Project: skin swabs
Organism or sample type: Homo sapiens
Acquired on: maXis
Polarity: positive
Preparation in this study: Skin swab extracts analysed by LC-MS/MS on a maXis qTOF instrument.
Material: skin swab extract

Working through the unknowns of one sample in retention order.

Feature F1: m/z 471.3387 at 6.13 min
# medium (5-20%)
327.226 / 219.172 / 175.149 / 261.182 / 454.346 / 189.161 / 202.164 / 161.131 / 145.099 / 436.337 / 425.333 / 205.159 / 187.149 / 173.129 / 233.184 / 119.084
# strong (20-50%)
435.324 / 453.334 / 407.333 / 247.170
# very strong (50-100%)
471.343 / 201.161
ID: Losses from the precursor: CH2O2 to 425.333. Ranked ion formulas (unconfirmed): C25H47N2O6+ (83% of fragment height).

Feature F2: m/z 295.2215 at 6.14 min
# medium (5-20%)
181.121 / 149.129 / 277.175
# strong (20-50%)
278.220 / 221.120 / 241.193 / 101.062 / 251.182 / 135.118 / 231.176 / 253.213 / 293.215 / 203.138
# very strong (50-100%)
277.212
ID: Losses from the precursor: H2O to 277.212, C2H2O to 253.213. Low-mass fragments fit 135.118 C10H15+.

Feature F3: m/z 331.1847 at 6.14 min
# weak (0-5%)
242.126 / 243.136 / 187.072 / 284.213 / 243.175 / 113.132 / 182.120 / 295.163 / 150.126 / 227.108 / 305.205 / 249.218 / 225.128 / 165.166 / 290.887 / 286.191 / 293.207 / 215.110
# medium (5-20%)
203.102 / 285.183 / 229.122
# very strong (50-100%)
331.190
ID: Losses from the precursor: 2 H2O to 295.163. Low-mass fragments fit 113.132 C8H17+.

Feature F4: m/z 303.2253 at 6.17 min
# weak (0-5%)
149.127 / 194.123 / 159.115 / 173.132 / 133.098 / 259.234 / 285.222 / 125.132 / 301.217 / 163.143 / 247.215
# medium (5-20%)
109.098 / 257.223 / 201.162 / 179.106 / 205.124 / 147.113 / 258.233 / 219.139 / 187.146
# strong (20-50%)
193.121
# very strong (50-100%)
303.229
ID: Low-mass fragments fit 149.127 C6H17N2O2+, 125.132 C9H17+.

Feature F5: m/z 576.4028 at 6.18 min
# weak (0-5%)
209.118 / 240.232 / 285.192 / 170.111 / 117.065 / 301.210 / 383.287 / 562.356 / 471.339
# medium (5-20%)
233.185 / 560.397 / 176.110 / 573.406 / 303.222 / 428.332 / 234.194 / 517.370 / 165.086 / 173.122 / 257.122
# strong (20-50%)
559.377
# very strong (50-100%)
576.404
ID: Losses from the precursor: NH3 to 559.377. Ranked ion formulas (unconfirmed): C29H58N3O6S+ (85% of fragment height).

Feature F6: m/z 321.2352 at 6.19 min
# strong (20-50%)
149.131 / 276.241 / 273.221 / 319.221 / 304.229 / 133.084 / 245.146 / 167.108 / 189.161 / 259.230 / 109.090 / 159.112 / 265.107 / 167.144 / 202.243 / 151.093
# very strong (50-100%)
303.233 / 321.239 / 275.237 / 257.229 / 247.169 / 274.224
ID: Tentative composition C20H31O3+. What was isolated is the M+2 isotope of that ion.

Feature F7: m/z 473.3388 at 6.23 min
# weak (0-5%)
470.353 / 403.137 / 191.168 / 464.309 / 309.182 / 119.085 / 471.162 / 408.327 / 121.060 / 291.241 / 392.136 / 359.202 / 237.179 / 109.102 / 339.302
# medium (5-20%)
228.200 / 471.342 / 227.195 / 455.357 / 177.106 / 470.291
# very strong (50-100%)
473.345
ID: Low-mass fragments fit 109.102 C8H13+.

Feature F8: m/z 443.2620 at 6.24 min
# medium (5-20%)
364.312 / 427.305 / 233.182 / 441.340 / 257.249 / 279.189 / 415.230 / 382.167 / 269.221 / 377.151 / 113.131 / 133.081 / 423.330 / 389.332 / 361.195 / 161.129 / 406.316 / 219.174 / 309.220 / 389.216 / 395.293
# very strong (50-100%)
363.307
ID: Losses from the precursor: SO3 to 363.307. Tentative composition C20H43O8S+. This scan alone may not settle the call. (p = 0.70).
Candidates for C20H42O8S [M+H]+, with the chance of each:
- CCCCCCCCCCCCOCCOCCOCCOCCOS(=O)(=O)O: 0.46
- other: 0.54

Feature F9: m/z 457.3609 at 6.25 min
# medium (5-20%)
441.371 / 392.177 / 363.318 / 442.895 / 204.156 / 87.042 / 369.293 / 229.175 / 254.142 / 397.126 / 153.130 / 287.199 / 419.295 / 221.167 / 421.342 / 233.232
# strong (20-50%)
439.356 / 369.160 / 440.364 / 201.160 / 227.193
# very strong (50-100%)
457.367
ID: Losses from the precursor: 2 H2O to 421.342.

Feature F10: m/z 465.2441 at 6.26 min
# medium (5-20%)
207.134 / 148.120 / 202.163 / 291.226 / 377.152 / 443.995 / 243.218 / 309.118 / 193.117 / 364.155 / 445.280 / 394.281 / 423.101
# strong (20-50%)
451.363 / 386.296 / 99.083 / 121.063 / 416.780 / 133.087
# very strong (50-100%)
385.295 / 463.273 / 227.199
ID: Tentative composition C20H42NaO8S+. This scan alone may not settle the call.

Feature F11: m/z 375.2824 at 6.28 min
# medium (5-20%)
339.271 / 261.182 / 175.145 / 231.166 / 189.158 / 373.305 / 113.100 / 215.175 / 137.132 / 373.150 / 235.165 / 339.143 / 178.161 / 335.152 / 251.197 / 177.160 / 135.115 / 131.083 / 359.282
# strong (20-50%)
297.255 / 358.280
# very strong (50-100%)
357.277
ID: Ranked ion formulas (unconfirmed): C19H39N2O5+ (67% of fragment height).

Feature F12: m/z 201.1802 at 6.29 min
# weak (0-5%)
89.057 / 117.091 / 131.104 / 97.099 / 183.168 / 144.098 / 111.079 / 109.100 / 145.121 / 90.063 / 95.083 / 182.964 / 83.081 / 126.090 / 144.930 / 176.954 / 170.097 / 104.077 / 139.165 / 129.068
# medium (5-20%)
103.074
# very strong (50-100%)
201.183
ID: Losses from the precursor: H2O to 183.168.

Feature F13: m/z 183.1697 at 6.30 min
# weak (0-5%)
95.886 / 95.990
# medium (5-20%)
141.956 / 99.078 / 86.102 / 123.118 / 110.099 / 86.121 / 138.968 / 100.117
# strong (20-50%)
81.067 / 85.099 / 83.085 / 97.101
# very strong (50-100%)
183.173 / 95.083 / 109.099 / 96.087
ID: No confident match or formula.

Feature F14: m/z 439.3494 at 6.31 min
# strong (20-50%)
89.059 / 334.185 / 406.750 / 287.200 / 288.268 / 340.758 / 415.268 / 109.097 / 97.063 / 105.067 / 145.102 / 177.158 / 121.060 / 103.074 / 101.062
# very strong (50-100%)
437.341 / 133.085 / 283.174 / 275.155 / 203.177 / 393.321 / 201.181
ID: Low-mass fragments fit 89.059 C4H9O2+. Commonly read as 89.059 (polyethylene glycol unit), though other structures fit.

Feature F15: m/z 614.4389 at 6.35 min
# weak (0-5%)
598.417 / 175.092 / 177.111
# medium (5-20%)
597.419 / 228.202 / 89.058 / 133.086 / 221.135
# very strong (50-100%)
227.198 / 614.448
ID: [M+NH4]+ of C30H60O11; a weak lead is CCCCCCCCCCCC(=O)OCCOCCOCCOCCOCCOCCOCCOCCOCCO or something close to it. This scan alone may not settle the call. (p = 0.63).
Candidates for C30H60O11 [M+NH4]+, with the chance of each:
- CCCCCCCCCCCC(=O)OCCOCCOCCOCCOCCOCCOCCOCCOCCO: 0.63
- other: 0.37

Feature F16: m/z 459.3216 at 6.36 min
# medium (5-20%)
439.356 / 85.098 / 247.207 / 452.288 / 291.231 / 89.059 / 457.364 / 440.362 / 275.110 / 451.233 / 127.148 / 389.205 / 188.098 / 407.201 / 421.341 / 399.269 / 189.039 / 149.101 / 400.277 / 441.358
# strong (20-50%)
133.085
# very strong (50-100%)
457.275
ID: Low-mass fragments fit 127.148 C9H19+, 89.059 C4H9O2+.

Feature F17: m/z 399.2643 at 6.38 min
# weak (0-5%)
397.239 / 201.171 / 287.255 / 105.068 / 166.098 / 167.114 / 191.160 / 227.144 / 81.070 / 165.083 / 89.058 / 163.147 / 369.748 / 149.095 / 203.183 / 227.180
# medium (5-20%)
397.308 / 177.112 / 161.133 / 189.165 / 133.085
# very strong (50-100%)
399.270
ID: Low-mass fragments fit 89.058 C4H9O2+. Commonly read as 89.058 (polyethylene glycol unit), though other structures fit.

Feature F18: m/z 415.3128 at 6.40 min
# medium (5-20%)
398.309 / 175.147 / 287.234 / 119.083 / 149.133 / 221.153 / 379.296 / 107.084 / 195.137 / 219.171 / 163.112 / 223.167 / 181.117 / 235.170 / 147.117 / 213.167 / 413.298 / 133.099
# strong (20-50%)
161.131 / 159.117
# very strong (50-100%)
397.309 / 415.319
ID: Low-mass fragments fit 149.133 C11H17+. Ranked ion formulas (unconfirmed): C22H43N2O5+ (92% of fragment height).

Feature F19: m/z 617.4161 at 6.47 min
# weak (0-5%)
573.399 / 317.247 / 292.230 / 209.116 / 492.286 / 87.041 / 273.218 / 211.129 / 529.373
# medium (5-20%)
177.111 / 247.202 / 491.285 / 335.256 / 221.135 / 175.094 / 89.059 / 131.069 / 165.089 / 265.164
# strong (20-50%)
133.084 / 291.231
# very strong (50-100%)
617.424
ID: Low-mass fragments fit 89.059 C4H9O2+. Commonly read as 89.059 (polyethylene glycol unit), though other structures fit.

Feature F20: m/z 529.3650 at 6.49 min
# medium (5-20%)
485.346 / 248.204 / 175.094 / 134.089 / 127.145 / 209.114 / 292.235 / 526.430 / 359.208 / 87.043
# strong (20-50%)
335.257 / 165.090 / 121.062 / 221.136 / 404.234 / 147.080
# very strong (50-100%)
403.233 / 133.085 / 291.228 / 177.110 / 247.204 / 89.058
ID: Low-mass fragments fit 89.058 C4H9O2+, 87.043 C4H7O2+. Commonly read as 89.058 (polyethylene glycol unit), though other structures fit.

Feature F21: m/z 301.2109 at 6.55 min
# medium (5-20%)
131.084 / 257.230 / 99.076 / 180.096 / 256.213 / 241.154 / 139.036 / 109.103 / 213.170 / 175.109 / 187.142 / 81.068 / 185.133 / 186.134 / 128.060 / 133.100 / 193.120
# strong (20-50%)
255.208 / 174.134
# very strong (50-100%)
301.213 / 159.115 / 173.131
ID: Losses from the precursor: CH2O2 to 255.208. Ranked ion formulas (unconfirmed): C15H29N2O4+ (68% of fragment height). The first would be C15H28N2O4 as [M+H]+.

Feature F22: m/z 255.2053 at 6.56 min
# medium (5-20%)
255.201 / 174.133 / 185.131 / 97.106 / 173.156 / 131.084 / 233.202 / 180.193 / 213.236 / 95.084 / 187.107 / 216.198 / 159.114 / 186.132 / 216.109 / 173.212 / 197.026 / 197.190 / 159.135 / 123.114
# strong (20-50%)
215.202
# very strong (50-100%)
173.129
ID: Ranked ion formulas (unconfirmed): C14H27N2O2+ (43% of fragment height).
